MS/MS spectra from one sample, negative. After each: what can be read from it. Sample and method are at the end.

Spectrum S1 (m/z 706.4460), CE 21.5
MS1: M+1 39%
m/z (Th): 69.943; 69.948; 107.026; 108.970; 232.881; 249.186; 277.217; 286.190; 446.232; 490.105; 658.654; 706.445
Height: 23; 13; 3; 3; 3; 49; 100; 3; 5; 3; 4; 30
label: -; -; -; -; -; C16H25O2-; C18H29O2-; -; C21H37NO7P-; -; -; precursor
What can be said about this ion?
Tentatively the lipid PE 34:6 (C39H66NO8P, [M-H]-). Estimated probability 0.70. Retention 546 s.

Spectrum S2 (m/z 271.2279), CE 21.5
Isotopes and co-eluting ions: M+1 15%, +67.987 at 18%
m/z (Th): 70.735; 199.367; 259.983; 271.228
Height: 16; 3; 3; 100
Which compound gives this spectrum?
Ion formula probably C16H31O3-. This scan alone may not settle the call. Retention 546 s.

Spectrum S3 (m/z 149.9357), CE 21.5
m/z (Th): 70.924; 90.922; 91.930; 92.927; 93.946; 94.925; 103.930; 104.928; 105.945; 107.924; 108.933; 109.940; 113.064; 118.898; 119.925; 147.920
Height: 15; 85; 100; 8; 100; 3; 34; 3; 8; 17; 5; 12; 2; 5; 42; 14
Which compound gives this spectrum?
Likely inorganic or metal-containing ion. Estimated probability 0.80. Retention 546 s.

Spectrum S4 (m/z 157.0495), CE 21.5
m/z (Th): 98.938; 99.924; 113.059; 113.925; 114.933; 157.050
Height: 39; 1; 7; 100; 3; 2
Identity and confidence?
Likely inorganic or metal-containing ion. Estimated probability 0.80. The spectrum may be mixed. Retention 547 s.

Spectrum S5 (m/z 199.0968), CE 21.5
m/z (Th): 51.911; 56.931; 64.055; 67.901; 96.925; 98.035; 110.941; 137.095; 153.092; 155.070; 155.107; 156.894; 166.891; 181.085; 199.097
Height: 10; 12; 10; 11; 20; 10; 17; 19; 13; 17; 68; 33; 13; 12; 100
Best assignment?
Mass differences fit CO2 to 155.107. The spectrum may be mixed. Retention 547 s.

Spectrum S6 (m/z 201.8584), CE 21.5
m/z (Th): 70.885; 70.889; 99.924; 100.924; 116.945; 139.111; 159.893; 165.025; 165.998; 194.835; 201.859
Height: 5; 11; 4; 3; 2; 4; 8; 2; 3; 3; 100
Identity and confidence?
Likely inorganic or metal-containing ion. Estimated probability 0.65. Retention 547 s.

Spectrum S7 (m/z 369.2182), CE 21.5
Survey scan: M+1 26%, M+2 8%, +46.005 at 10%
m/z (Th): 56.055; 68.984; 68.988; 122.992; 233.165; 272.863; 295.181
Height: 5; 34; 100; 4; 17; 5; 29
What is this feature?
Ion formula probably C22H29N2O3-. This scan alone may not settle the call. Some main peaks are unassigned, so the spectrum may be mixed. Retention 549 s.

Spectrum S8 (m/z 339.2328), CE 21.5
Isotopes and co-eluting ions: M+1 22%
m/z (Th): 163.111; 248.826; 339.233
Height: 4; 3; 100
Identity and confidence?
[M-H]- of C23H32O2, probably 2,2`-Methylenebis(6-tert-butyl-p-cresol), Cc1cc(Cc2cc(C)cc(C(C)(C)C)c2O)c(O)c(C(C)(C)C)c1. Retention 549 s.

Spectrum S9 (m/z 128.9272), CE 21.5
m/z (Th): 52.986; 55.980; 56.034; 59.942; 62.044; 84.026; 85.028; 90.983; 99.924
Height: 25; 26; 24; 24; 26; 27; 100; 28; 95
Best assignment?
Likely inorganic or metal-containing ion. This scan alone may not settle the call. Estimated probability 0.78. The spectrum may be mixed. Retention 550 s.

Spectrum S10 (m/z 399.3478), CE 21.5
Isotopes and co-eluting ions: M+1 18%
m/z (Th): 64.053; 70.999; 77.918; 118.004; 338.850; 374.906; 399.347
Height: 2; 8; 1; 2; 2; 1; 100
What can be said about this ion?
Ion formula probably C24H47O4-. This scan alone may not settle the call. Retention 552 s.

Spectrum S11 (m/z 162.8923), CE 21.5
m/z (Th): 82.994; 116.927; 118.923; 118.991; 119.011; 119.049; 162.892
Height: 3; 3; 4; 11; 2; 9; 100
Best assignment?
Likely inorganic or metal-containing ion. This scan alone may not settle the call. Estimated probability 0.78. The spectrum may be mixed. Retention 552 s.

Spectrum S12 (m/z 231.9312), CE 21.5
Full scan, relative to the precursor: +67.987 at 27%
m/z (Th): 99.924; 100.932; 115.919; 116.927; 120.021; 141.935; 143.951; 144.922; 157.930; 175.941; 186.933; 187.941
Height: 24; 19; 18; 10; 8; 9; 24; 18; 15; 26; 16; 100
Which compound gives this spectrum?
Likely inorganic or metal-containing ion. Estimated probability 0.80. Retention 553 s.

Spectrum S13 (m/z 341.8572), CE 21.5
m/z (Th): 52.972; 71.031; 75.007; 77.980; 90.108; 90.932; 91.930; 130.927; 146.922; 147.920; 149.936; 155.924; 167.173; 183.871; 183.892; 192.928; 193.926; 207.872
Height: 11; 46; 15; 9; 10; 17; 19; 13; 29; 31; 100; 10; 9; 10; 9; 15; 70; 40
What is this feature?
Likely inorganic or metal-containing ion. Estimated probability 0.80. Retention 553 s.

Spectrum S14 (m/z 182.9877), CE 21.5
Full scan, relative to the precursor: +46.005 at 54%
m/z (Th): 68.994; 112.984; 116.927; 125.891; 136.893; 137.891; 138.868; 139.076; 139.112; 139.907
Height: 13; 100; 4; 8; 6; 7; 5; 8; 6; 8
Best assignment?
Likely inorganic or metal-containing ion. Estimated probability 0.80. Retention 554 s.

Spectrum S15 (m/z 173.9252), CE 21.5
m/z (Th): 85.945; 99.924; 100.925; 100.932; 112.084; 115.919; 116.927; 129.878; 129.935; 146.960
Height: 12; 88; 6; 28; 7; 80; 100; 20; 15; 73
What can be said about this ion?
Likely inorganic or metal-containing ion. Estimated probability 0.80. Retention 554 s.

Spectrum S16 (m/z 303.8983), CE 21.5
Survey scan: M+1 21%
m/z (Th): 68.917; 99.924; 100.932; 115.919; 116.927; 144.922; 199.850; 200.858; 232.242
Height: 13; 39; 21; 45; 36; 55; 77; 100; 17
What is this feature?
Likely inorganic or metal-containing ion. Estimated probability 0.80. Retention 555 s.

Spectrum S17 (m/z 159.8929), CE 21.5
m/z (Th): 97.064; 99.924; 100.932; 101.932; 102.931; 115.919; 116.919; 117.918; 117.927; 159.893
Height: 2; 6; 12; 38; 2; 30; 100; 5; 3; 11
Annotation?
Likely inorganic or metal-containing ion. Estimated probability 0.80. The spectrum may be mixed. Retention 555 s.

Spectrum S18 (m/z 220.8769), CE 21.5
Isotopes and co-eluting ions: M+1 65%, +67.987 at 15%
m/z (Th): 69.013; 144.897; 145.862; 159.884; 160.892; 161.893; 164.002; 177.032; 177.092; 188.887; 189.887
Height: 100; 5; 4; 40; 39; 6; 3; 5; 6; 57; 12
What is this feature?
Likely inorganic or metal-containing ion. Estimated probability 0.80. Retention 557 s.

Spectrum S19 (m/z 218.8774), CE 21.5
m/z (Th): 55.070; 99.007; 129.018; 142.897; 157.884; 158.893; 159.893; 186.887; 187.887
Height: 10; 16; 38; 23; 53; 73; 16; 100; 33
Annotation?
Likely inorganic or metal-containing ion. Estimated probability 0.80. The spectrum may be mixed. Retention 557 s.

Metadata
Sample origin: Solanum lycopersicum
Mass spectrometer: Thermo Q Exactive Plus Orbitrap
Method: C30 reversed phase, negative mode
Material: roots
Treatment: hypoxia (48 h waterlogging)
Extract: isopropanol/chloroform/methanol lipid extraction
Strain: Moneymaker
Sample: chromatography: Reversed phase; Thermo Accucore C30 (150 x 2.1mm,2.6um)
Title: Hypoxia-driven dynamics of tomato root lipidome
